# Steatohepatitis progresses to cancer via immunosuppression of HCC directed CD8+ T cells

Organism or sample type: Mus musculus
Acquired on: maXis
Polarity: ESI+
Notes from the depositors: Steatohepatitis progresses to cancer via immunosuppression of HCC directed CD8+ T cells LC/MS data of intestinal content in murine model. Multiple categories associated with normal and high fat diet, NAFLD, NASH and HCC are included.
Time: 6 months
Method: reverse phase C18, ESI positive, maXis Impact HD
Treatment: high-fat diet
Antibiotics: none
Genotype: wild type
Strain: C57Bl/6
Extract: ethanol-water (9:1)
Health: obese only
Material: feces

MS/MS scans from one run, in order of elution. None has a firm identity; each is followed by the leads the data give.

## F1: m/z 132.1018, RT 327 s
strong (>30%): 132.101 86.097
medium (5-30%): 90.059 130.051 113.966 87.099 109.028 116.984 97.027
Ion formula C6H14NO2+; adduct and structure open. This scan alone may not settle the call.

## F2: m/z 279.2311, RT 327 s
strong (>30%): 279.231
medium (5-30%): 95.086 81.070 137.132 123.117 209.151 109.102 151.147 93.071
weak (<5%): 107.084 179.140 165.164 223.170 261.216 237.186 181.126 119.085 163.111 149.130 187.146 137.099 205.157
Ion formula C18H31O2+; adduct and structure open. Class: Fatty Acyls. Estimated probability 1.00.
Peak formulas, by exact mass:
81.070: C6H9+
95.086: C7H11+
119.085: C9H11+
123.117: C9H15+
137.132: C10H17+
151.147: C11H19+
163.111: C11H15O+
165.164: C12H21+
205.157: C14H21O+ loss of C4H10O
223.170: C14H23O2+ loss of C4H8
279.231: precursor

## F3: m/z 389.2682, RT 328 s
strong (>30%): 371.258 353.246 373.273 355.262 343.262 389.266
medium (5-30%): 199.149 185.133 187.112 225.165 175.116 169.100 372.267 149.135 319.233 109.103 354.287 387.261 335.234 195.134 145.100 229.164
Ion formula C24H37O4+; adduct and structure open.

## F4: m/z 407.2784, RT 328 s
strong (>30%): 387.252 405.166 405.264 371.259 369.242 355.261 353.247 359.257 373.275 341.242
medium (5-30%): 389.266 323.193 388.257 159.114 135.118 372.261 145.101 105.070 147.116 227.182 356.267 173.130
Ion formula C24H39O5+; adduct and structure open.

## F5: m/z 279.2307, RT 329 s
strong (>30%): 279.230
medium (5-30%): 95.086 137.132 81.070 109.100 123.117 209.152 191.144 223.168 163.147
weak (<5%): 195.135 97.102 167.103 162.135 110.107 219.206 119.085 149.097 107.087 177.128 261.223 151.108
Ion formula C18H31O2+; adduct and structure open. Class: Fatty Acyls. Estimated probability 1.00.
Peak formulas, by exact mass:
81.070: C6H9+
95.086: C7H11+
97.102: C7H13+
119.085: C9H11+
123.117: C9H15+
137.132: C10H17+
149.097: C10H13O+
163.147: C12H19+
177.128: C12H17O+
191.144: C13H19O+ loss of C5H12O
209.152: C13H21O2+ loss of C5H10
223.168: C14H23O2+ loss of C4H8
279.230: precursor

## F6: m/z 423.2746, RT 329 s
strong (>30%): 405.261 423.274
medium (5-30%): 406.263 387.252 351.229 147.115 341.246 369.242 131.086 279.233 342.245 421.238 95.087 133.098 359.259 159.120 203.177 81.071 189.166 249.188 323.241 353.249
Best ion formula, uncertain: C24H39O6+. Estimated probability 0.81.
Peak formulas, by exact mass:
131.086: C10H11+
279.233: C18H31O2+
323.241: C16H35O6+
341.246: C23H33O2+ loss of CH6O4
351.229: C24H31O2+ loss of H8O4
359.259: C23H35O3+ loss of CH2O2 + H2O
369.242: C24H33O3+ loss of 3 H2O
387.252: C24H35O4+ loss of 2 H2O
405.261: C24H37O5+ loss of H2O
423.274: precursor

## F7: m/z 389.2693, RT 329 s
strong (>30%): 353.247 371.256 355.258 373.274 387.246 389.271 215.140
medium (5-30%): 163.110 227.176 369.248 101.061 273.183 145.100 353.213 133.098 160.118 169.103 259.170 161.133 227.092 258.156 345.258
Ion C24H37O4+, likely [M+H]+ of C24H36O4; structure open.

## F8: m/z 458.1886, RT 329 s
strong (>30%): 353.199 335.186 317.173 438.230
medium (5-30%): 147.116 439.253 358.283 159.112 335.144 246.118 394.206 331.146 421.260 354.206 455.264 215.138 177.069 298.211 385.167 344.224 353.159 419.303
Small ions: 147.116 C11H15+. No confident formula. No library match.

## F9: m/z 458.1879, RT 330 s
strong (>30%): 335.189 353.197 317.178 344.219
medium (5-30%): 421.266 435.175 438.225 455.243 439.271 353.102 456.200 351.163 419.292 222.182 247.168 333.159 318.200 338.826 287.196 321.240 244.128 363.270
No confident formula. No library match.

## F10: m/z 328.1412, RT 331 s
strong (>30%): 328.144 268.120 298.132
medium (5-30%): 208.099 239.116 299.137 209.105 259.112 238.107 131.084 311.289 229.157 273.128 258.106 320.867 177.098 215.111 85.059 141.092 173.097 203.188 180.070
Neutral losses: C2H4O2 to 268.120. No confident formula. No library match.

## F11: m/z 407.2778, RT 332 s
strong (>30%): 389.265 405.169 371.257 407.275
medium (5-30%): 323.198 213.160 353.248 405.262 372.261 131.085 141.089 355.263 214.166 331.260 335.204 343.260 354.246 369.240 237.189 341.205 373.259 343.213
Ion C24H39O5+, likely [M+H]+ of C24H38O5; structure open.

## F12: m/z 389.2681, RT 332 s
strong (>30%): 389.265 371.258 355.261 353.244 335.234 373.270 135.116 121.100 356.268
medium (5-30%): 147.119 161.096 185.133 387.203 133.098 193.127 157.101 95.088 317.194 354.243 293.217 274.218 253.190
Ion formula C24H37O4+; adduct and structure open.

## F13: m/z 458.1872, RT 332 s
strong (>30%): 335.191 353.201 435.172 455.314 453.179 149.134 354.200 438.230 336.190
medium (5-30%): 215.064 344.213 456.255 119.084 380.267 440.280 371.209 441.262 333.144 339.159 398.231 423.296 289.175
No confident formula. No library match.

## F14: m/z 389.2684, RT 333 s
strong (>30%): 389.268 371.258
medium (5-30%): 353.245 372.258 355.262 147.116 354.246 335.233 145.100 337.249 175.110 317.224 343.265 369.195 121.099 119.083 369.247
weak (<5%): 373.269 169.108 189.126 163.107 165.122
Ion C24H37O4+, likely [M+H]+ of C24H36O4; structure open.

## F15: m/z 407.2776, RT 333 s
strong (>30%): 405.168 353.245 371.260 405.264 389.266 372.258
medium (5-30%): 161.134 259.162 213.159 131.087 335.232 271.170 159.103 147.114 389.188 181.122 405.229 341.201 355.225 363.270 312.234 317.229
Ion C24H39O5+, likely [M+H]+ of C24H38O5; structure open.

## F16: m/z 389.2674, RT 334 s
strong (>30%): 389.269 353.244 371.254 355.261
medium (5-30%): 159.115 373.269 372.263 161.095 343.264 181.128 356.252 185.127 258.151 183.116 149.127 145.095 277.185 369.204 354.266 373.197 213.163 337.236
Ion C24H37O4+, likely [M+H]+ of C24H36O4; structure open.

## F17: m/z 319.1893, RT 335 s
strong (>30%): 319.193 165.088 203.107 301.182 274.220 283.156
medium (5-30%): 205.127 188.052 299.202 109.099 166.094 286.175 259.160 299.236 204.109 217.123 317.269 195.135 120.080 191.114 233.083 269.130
Small ions: 120.080 C8H10N+. Commonly read as 120.080 (phenylalanine immonium), though other structures fit. No confident formula. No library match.

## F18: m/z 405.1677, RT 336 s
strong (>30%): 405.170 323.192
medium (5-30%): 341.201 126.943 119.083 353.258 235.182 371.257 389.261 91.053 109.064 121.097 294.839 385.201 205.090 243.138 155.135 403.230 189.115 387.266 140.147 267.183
Small ions: 121.097 C4H13N2O2+, 91.053 C7H7+. Commonly read as 91.053 (benzyl or tropylium), though other structures fit. No confident formula. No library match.

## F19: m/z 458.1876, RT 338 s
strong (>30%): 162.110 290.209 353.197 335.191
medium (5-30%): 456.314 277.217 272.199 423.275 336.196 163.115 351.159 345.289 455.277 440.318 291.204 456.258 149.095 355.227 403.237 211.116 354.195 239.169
No confident formula. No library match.

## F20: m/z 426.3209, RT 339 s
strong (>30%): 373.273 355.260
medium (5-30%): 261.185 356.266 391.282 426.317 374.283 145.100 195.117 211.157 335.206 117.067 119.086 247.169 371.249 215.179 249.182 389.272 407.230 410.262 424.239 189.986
Ion C24H44NO5+, likely [M+NH4]+ of C24H40O5; structure open. Class: Steroids and steroid derivatives. Estimated probability 0.90.
Peak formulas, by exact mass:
119.086: C9H11+
215.179: C16H23+
373.273: C24H37O3+ loss of 2 H2O + NH3
374.283: C24H38O3+•
391.282: C24H39O4+ loss of H2O + NH3
426.317: precursor
Chance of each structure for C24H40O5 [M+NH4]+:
0.26 Muricholic acid, CC(CCC(=O)O)C1CCC2C3C(O)C(O)C4CC(O)CCC4(C)C3CCC12C
0.07 cholic acid, CC(CCC(=O)O)C1CCC2C3C(O)CC4CC(O)CCC4(C)C3CC(O)C12C
0.07 1,3,12-Trihydroxycholan-24-oic acid, CC(CCC(=O)O)C1CCC2C3CCC4CC(O)CC(O)C4(C)C3CC(O)C12C
0.05 1beta,3alpha,7alpha-Trihydroxy-5beta-cholan-24-oic Acid, CC(CCC(=O)O)C1CCC2C3C(O)CC4CC(O)CC(O)C4(C)C3CCC12C
0.55 not listed

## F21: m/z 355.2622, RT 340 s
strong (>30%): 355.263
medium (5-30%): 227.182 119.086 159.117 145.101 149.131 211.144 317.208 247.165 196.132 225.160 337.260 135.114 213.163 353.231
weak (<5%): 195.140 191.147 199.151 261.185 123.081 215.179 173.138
Best ion formula, uncertain: C24H35O2+.

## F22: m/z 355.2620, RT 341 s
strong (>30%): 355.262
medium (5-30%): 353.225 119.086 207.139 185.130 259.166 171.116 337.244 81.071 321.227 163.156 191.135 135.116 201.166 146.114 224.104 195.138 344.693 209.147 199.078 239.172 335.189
Best ion formula, uncertain: C24H35O2+.
